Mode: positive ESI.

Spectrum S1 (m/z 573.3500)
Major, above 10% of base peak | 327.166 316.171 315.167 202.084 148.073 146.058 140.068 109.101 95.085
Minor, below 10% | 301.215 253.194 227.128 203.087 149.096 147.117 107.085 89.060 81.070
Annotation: Low-mass fragments fit 109.101 C8H13+, 95.085 C7H11+, 81.070 C6H9+. No formula scored well. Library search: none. Retention time: 296 s.

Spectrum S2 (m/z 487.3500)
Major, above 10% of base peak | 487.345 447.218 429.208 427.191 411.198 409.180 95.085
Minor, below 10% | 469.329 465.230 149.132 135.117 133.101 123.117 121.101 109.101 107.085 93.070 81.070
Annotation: Low-mass fragments fit 149.132 C11H17+, 135.117 C10H15+, 133.101 C10H13+, 123.117 C9H15+, 121.101 C9H13+, 109.101 C8H13+, 107.085 C8H11+, 95.085 C7H11+, 93.070 C7H9+, 81.070 C6H9+. No formula scored well. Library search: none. Retention time: 296 s.

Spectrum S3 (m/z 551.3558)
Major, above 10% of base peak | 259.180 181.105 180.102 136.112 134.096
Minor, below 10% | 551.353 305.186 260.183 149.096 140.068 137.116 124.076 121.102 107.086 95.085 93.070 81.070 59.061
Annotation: Low-mass fragments fit 136.112 C9H14N+, 134.096 C9H12N+, 95.085 C7H11+, 81.070 C6H9+. No formula scored well. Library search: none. Retention time: 296 s.

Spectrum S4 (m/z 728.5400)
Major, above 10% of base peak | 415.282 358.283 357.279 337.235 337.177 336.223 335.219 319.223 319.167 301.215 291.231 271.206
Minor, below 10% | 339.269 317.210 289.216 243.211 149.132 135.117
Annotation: Low-mass fragments fit 149.132 C11H17+, 135.117 C10H15+. No formula scored well. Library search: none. Retention time: 297 s.

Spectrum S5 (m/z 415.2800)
Major, above 10% of base peak | 415.281 [C24H40NaO4+ (precursor)] 357.279 355.263 119.086 [C9H11+]
Minor, below 10% | 397.310 373.274 356.267 337.252 161.132 [C12H17+] 159.117 [C12H15+] 147.117 [C11H15+] 135.117 [C10H15+] 121.101 [C9H13+] 120.089 109.101 [C8H13+] 107.086 [C8H11+] 95.086 [C7H11+] 81.070 [C6H9+]
Annotation: Best ion formula, uncertain: C24H40NaO4+. Retention time: 298 s.

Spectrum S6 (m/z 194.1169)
Major, above 10% of base peak | 194.117 [C11H16NO2+ (precursor)] 167.070 135.044 [C8H7O2+ (loss of C3H9N)] 109.959 107.960 58.066 [C3H8N+]
Minor, below 10% | 177.163 171.959 169.960 153.948 151.949 149.060 [C9H9O2+ (loss of C2H7N)] 147.117 136.047 111.968 108.961 95.049 [C6H7O+ (loss of C5H9NO)] 89.060
Annotation: Ion C11H16NO2+, likely [M+H]+ of C11H15NO2; structure open. Retention time: 300 s.

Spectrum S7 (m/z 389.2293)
Major, above 10% of base peak | 389.228 [C21H34NaO5+ (precursor)] 329.172 [C18H26NaO4+ (loss of C3H8O)] 150.099 149.096 [C10H13O+]
Minor, below 10% | 371.219 340.197 339.193 330.175 328.164 319.121 315.155 147.117 123.117 [C9H15+] 109.101 107.085 95.086 81.070 69.070
Annotation: Best ion formula, uncertain: C21H34NaO5+. Another ion of the same compound would help confirm this. Retention time: 300 s.

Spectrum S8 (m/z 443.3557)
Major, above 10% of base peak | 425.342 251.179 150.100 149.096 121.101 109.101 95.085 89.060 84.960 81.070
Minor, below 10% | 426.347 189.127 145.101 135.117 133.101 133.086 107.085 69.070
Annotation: Low-mass fragments fit 145.101 C11H13+, 135.117 C10H15+, 133.101 C10H13+, 133.086 C6H13O3+, 121.101 C9H13+, 109.101 C8H13+, 107.085 C8H11+, 95.085 C7H11+, 89.060 C4H9O2+, 81.070 C6H9+, 69.070 C5H9+. Ranked ion formulas (unconfirmed): C26H51O3S+ (score 0.35, explains 82%). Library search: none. Retention time: 302 s.

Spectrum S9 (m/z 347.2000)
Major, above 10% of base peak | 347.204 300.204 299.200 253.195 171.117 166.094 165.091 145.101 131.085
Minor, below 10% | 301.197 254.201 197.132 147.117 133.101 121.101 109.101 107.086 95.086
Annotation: Ranked ion formulas (unconfirmed): C24H27O2+ (score 0.78, explains 87%); C19H32NaO2S+ (score 0.08, explains 91%). If C24H27O2+: fragment formulas: 301.197 C23H25+, 197.132 C15H17+, 171.117 C13H15+, 165.091 C10H13O2+, 147.117 C11H15+, 145.101 C11H13+, 133.101 C10H13+, 131.085 C10H11+, 121.101 C9H13+, 109.101 C8H13+, 107.086 C8H11+, 95.086 C7H11+. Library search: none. Retention time: 302 s.

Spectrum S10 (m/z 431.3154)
Major, above 10% of base peak | 413.314 413.265 205.123 [C13H17O2+] 165.091 [C10H13O2+] 161.132 [C12H17+] 149.096 [C10H13O+] 147.117 [C11H15+] 145.101 [C11H13+] 135.080 [C9H11O+] 133.065 [C9H9O+] 121.101 [C9H13+] 119.086 [C9H11+] 109.101 [C8H13+] 107.086 [C8H11+] 95.086 [C7H11+] 81.070 [C6H9+] 75.027 69.070 [C5H9+]
Annotation: Best ion formula, uncertain: C27H43O4+. Retention time: 303 s.

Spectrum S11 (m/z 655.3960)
Major, above 10% of base peak | 340.197 339.193 322.186 321.182 [C20H26NaO2+]
Minor, below 10% | 362.208 339.250 89.060 73.029
Annotation: Best ion formula, uncertain: C40H56NaO6+. Retention time: 303 s.

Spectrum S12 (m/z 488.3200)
Major, above 10% of base peak | 488.316 [C27H47NNaO3S+ (precursor)] 109.101 [C8H13+]
Minor, below 10% | 175.148 [C13H19+] 173.132 [C13H17+] 165.091 [C10H13O2+] 159.117 [C12H15+] 149.095 [C10H13O+] 147.117 [C11H15+] 145.100 [C11H13+] 135.116 [C10H15+] 133.101 [C10H13+] 123.117 [C9H15+] 121.101 [C9H13+] 119.085 [C9H11+] 107.085 [C8H11+] 95.086 [C7H11+] 81.070 [C6H9+] 69.070 [C5H9+]
Annotation: Best ion formula, uncertain: C27H47NNaO3S+. Another ion of the same compound would help confirm this. Retention time: 304 s.

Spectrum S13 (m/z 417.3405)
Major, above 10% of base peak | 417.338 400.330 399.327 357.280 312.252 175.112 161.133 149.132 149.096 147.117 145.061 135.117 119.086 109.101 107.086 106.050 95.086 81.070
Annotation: Low-mass fragments fit 161.133 C12H17+, 149.132 C11H17+, 147.117 C11H15+, 135.117 C10H15+, 119.086 C9H11+, 109.101 C8H13+, 107.086 C8H11+, 106.050 C3H8NO3+, 95.086 C7H11+, 81.070 C6H9+. No formula scored well. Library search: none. Retention time: 304 s.

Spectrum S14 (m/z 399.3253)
Major, above 10% of base peak | 399.326 [C27H43O2+ (precursor)] 359.159 263.200 [C17H27O2+] 257.226 [C19H29+] 215.179 [C16H23+] 189.164 [C14H21+] 175.148 [C13H19+] 161.133 [C12H17+] 149.132 [C11H17+] 147.117 [C11H15+] 135.117 [C10H15+] 133.101 [C10H13+] 121.101 [C9H13+] 109.101 [C8H13+] 107.086 [C8H11+] 97.101 [C7H13+] 95.086 [C7H11+] 81.070 [C6H9+]
Annotation: Ion formula C27H43O2+; adduct and structure open. A better scan would help confirm this. Retention time: 306 s.

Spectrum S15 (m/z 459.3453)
Major, above 10% of base peak | 459.344 [C29H47O4+ (precursor)] 441.337 [C29H45O3+ (loss of H2O)] 436.147 423.326 [C29H43O2+ (loss of 2 H2O)] 189.127 [C13H17O+] 187.112 [C13H15O+] 165.091 [C10H13O2+] 149.096 [C10H13O+] 147.117 [C11H15+] 135.117 [C10H15+] 133.101 [C10H13+] 123.117 [C9H15+] 121.101 [C9H13+] 119.086 [C9H11+] 109.101 [C8H13+] 107.085 [C8H11+] 95.086 [C7H11+] 81.070 [C6H9+]
Annotation: Best ion formula, uncertain: C29H47O4+. Retention time: 306 s.

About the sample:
Source: Rattus norvegicus
MS platform: Q Exactive
Material: feces
Study: ONR RatStudy
